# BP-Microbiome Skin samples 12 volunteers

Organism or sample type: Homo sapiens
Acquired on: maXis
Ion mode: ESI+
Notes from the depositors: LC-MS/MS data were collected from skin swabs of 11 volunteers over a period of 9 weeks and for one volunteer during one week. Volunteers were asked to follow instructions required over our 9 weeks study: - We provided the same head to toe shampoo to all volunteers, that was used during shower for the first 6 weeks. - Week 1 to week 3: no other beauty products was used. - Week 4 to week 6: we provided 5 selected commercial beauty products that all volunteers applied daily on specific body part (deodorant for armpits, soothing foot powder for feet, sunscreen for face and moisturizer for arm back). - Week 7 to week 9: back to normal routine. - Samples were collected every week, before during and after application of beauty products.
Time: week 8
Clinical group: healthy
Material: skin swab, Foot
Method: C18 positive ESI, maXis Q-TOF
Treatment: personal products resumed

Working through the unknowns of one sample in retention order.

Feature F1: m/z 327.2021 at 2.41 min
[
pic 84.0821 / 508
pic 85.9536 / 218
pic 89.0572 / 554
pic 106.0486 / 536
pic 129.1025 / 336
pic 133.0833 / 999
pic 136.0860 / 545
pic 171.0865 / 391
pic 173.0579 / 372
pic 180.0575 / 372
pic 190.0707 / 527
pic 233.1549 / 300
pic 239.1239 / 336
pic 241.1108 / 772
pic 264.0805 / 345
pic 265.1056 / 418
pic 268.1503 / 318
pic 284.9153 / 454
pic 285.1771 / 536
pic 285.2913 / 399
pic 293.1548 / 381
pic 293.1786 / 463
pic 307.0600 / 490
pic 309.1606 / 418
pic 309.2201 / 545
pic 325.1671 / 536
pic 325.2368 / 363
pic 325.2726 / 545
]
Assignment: Fragments with one fitting formula: 106.0486 C3H8NO3+, 84.0821 C5H10N+. No confident formula. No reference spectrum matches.

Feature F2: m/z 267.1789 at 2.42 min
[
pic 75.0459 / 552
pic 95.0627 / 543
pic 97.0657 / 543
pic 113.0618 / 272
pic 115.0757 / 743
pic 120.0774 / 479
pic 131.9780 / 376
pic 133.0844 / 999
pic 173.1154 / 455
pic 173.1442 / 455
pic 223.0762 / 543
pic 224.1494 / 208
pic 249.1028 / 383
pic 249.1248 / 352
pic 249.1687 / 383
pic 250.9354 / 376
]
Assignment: Mass differences fit H2O to 249.1687. Fragments with one fitting formula: 97.0657 C6H9O+. No confident formula. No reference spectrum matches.

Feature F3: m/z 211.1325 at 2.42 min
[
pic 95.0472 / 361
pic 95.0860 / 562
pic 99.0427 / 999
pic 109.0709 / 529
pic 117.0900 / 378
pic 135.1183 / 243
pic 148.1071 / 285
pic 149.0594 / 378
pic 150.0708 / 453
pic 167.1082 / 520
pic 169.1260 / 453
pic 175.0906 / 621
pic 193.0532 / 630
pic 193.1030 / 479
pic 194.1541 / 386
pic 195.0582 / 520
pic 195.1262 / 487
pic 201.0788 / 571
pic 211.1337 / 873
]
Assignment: Best ion formula, uncertain: C12H19O3+. A better scan would help confirm this. Some main peaks are unassigned, so the spectrum may be mixed.
